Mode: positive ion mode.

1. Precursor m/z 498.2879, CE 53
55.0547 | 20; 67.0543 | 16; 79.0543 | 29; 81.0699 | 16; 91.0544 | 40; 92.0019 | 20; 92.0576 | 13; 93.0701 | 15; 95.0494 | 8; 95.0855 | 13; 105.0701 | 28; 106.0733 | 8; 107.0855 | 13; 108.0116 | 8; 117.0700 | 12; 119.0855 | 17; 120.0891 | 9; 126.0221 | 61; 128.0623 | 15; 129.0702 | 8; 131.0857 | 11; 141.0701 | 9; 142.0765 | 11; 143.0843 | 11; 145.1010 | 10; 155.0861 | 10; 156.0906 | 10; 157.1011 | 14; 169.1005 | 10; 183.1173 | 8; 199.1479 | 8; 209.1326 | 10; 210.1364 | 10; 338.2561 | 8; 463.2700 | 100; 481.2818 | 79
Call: Tentative composition C26H44NO6S+. Another ion of the same compound would help confirm this. tR 6.8 min.
Peak assignments: 209.1326 C16H17+ | 199.1479 C15H19+ | 183.1173 C14H15+ | 169.1005 C13H13+ | 157.1011 C12H13+ | 155.0861 C12H11+ | 145.1010 C11H13+ | 141.0701 C11H9+ | 131.0857 C10H11+ | 129.0702 C10H9+ | 128.0623 C10H8+• | 126.0221 C2H8NO3S+ | 119.0855 C9H11+ | 117.0700 C9H9+ | 108.0116 C2H6NO2S+ | 107.0855 C8H11+ | 105.0701 C8H9+ | 95.0855 C7H11+ | 95.0494 C6H7O+ | 93.0701 C7H9+ | 91.0544 C7H7+ | 81.0699 C6H9+ | 79.0543 C6H7+ | 67.0543 C5H7+ | 55.0547 C4H7+

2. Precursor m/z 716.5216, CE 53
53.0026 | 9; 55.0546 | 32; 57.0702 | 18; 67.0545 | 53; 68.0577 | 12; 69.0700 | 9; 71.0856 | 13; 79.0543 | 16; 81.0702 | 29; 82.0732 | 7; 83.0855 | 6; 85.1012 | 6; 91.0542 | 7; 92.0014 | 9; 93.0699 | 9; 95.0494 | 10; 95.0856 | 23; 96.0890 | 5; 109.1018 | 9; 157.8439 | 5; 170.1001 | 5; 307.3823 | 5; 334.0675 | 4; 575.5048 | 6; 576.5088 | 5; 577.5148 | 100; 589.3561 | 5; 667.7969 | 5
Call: Tentative composition C39H75NO8P+. tR 6.8 min.
Peak assignments: 575.5048 C37H67O4+ | 109.1018 C8H13+ | 95.0856 C7H11+ | 95.0494 C6H7O+ | 93.0699 C7H9+ | 91.0542 C7H7+ | 85.1012 C6H13+ | 83.0855 C6H11+ | 81.0702 C6H9+ | 79.0543 C6H7+ | 71.0856 C5H11+ | 69.0700 C5H9+ | 67.0545 C5H7+ | 57.0702 C4H9+ | 55.0546 C4H7+ | 53.0026 C3HO+

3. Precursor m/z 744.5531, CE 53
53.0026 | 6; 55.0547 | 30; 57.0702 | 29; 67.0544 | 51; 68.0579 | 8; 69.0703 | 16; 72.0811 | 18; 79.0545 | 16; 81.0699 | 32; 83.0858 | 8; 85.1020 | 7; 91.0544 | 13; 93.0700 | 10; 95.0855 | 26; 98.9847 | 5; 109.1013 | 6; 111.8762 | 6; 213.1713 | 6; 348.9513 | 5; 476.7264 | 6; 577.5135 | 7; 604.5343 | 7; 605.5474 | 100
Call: Composition C41H79NO8P+; not identified further. Class: Glycerophospholipids. tR 6.9 min.
Peak assignments: 109.1013 C8H13+ | 98.9847 H4O4P+ | 95.0855 C7H11+ | 93.0700 C7H9+ | 91.0544 C7H7+ | 85.1020 C6H13+ | 83.0858 C6H11+ | 81.0699 C6H9+ | 79.0545 C6H7+ | 72.0811 C4H10N+ | 69.0703 C5H9+ | 67.0544 C5H7+ | 57.0702 C4H9+ | 55.0547 C4H7+ | 53.0026 C3HO+

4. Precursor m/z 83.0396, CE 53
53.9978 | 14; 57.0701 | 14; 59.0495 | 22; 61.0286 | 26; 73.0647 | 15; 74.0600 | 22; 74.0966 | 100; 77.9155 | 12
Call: No confident match or formula. The spectrum may be mixed. tR 6.9 min.

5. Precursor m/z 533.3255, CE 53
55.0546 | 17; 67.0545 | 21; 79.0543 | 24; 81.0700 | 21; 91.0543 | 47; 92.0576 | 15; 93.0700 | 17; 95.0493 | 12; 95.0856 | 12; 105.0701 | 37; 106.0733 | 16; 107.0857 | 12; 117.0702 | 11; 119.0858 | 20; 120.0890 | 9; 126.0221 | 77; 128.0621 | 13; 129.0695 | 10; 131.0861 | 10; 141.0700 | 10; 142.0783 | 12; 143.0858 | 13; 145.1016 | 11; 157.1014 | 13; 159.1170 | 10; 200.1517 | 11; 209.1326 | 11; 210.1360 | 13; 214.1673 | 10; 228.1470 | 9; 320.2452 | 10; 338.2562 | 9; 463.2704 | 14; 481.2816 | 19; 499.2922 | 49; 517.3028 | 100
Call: Tentative composition C26H49N2O7S+. tR 7.0 min.
Peak assignments: 320.2452 C19H32N2O2+• | 210.1360 C11H18N2O2+• | 159.1170 C12H15+ | 157.1014 C12H13+ | 145.1016 C11H13+ | 143.0858 C11H11+ | 142.0783 C11H10+• | 141.0700 C11H9+ | 131.0861 C10H11+ | 129.0695 C10H9+ | 128.0621 C10H8+• | 126.0221 C2H8NO3S+ | 119.0858 C9H11+ | 117.0702 C9H9+ | 107.0857 C8H11+ | 105.0701 C8H9+ | 95.0856 C7H11+ | 95.0493 C6H7O+ | 93.0700 C7H9+ | 91.0543 C7H7+ | 81.0700 C6H9+ | 79.0543 C6H7+ | 67.0545 C5H7+ | 55.0546 C4H7+

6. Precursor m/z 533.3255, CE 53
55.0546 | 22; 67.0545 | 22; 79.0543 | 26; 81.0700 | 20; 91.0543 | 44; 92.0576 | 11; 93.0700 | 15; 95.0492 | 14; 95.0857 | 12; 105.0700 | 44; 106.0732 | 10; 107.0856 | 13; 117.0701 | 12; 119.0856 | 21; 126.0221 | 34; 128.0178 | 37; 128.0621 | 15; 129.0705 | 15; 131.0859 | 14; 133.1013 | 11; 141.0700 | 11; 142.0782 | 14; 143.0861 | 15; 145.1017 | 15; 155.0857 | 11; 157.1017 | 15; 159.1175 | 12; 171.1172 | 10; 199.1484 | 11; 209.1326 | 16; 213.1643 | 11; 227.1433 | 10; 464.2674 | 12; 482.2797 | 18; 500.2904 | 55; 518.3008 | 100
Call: Tentative composition C26H49N2O7S+. tR 7.0 min.
Peak assignments: 464.2674 C22H42NO7S+ loss of C4H7N | 227.1433 C16H19O+ | 213.1643 C16H21+ | 199.1484 C15H19+ | 171.1172 C13H15+ | 159.1175 C12H15+ | 157.1017 C12H13+ | 155.0857 C12H11+ | 145.1017 C11H13+ | 143.0861 C11H11+ | 142.0782 C11H10+• | 141.0700 C11H9+ | 133.1013 C10H13+ | 131.0859 C10H11+ | 129.0705 C10H9+ | 128.0621 C10H8+• | 126.0221 C2H8NO3S+ | 119.0856 C9H11+ | 117.0701 C9H9+ | 107.0856 C8H11+ | 105.0700 C8H9+ | 95.0857 C7H11+ | 95.0492 C6H7O+ | 93.0700 C7H9+ | 91.0543 C7H7+ | 81.0700 C6H9+ | 79.0543 C6H7+ | 67.0545 C5H7+ | 55.0546 C4H7+

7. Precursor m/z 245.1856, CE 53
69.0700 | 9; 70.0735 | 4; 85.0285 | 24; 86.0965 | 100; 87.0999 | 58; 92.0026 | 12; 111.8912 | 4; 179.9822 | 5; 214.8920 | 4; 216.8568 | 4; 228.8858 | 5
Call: Ion C12H25N2O3+, likely [M+H]+ of C12H24N2O3; structure open. Class: Carboxylic acids and derivatives. A better scan would help confirm this. tR 7.0 min.
Peak assignments: 86.0965 C5H12N+ | 85.0285 C4H5O2+ | 69.0700 C5H9+
Chance of each structure for C12H24N2O3 [M+H]+: H-Leu-Ile-OH, CCC(C)C(NC(=O)C(N)CC(C)C)C(=O)O 10% | Leucylleucine, CC(C)CC(N)C(=O)NC(CC(C)C)C(=O)O 8% | H-Ile-Leu-OH, CCC(C)C(N)C(=O)NC(CC(C)C)C(=O)O 3% | not listed 79%

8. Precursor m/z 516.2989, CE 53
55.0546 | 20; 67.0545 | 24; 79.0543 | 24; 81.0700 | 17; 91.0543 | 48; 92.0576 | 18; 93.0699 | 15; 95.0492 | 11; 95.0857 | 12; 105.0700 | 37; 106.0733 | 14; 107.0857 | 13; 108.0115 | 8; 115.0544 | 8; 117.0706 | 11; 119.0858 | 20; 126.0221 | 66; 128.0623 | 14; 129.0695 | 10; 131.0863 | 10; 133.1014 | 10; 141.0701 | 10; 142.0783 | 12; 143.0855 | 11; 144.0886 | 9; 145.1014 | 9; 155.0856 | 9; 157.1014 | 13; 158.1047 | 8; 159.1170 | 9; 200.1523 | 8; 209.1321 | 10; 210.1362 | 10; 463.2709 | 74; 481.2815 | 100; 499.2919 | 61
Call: Composition C26H46NO7S+; not identified further. Class: Steroids and steroid derivatives. tR 7.0 min.
Peak assignments: 209.1321 C16H17+ | 159.1170 C12H15+ | 157.1014 C12H13+ | 155.0856 C12H11+ | 145.1014 C11H13+ | 143.0855 C11H11+ | 142.0783 C11H10+• | 141.0701 C11H9+ | 133.1014 C10H13+ | 131.0863 C10H11+ | 129.0695 C10H9+ | 128.0623 C10H8+• | 126.0221 C2H8NO3S+ | 119.0858 C9H11+ | 117.0706 C9H9+ | 115.0544 C9H7+ | 108.0115 C2H6NO2S+ | 107.0857 C8H11+ | 105.0700 C8H9+ | 95.0857 C7H11+ | 95.0492 C6H7O+ | 93.0699 C7H9+ | 91.0543 C7H7+ | 81.0700 C6H9+ | 79.0543 C6H7+ | 67.0545 C5H7+ | 55.0546 C4H7+

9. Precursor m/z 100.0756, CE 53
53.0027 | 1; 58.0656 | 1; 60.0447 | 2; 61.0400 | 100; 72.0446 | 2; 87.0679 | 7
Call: Composition C5H10NO+; not identified further. Much of the strong signal is not assigned to this ion. tR 7.1 min.

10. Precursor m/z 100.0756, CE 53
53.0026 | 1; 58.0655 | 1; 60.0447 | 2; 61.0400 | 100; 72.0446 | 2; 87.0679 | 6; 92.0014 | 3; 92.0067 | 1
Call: Composition C5H10NO+; not identified further. Much of the strong signal is not assigned to this ion. tR 7.1 min.

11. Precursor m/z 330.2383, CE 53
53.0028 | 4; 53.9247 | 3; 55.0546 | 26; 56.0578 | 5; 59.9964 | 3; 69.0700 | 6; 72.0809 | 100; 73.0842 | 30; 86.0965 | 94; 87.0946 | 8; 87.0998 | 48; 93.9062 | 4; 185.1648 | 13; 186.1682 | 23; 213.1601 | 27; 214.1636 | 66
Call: [M+H]+ of C16H31N3O4; a weak lead is Val-Val-Ile, CCC(C)C(NC(=O)C(NC(=O)C(N)C(C)C)C(C)C)C(=O)O or something close to it. tR 7.2 min.
Peak assignments: 213.1601 C11H21N2O2+ | 185.1648 C10H21N2O+ | 86.0965 C5H12N+ | 72.0809 C4H10N+ | 69.0700 C5H9+ | 55.0546 C4H7+
Chance of each structure for C16H31N3O4 [M+H]+: Val-Ile-Val, CCC(C)C(NC(=O)C(N)C(C)C)C(=O)NC(C(=O)O)C(C)C 12% | Val-Val-Ile, CCC(C)C(NC(=O)C(NC(=O)C(N)C(C)C)C(C)C)C(=O)O 10% | Ile-Val-Val, CCC(C)C(N)C(=O)NC(C(=O)NC(C(=O)O)C(C)C)C(C)C 5% | not listed 73%

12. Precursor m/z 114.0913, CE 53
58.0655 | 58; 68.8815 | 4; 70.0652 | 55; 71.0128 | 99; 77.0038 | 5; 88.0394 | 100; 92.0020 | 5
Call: Ion C6H12NO+, likely [M+H]+ of C6H11NO; structure open. Much of the strong signal is not assigned to this ion. tR 7.2 min.

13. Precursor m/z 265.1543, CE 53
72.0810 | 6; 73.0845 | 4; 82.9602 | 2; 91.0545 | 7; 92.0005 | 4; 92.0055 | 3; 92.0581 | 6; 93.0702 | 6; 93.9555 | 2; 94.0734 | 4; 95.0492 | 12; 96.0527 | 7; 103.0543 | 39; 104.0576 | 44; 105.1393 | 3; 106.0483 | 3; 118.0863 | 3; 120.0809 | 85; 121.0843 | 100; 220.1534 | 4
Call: [M+H]+ of C14H20N2O3; a weak lead is Phenylalanylvaline, CC(C)C(NC(=O)C(N)Cc1ccccc1)C(=O)O or something close to it. Class: Carboxylic acids and derivatives. tR 7.3 min.
Peak assignments: 120.0809 C8H10N+ | 103.0543 C8H7+ | 95.0492 C6H7O+ | 93.0702 C7H9+ | 91.0545 C7H7+ | 72.0810 C4H10N+
Chance of each structure for C14H20N2O3 [M+H]+: Phenylalanylvaline, CC(C)C(NC(=O)C(N)Cc1ccccc1)C(=O)O 62% | not listed 38%

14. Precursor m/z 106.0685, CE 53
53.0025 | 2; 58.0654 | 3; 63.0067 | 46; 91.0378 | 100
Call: Composition C4H12NS+; not identified further. A better scan would help confirm this. Much of the strong signal is not assigned to this ion. tR 7.3 min.

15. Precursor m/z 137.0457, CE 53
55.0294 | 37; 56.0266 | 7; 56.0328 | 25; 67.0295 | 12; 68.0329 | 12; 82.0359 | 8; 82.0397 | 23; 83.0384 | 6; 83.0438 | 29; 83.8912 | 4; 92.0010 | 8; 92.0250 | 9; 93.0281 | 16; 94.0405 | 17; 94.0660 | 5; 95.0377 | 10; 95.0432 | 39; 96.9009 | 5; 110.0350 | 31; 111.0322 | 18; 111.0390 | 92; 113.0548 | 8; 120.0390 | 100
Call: Ion C5H5N4O+, likely [M+H]+ of C5H4N4O; structure open. Much of the strong signal is not assigned to this ion. tR 7.4 min.

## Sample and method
Organism or sample type: Mus musculus
MS platform: Thermo Q Exactive Orbitrap
Material: duodenum intestinal content
Time: 4 h after injection
Treatment: vehicle (saline)
Run details: chromatography: HILIC; Merck SeQuant ZIC-HILIC (150 x 2.1 mm, 5 µm); sample source: Intestinal content; treatment group: Vehicle
Dataset: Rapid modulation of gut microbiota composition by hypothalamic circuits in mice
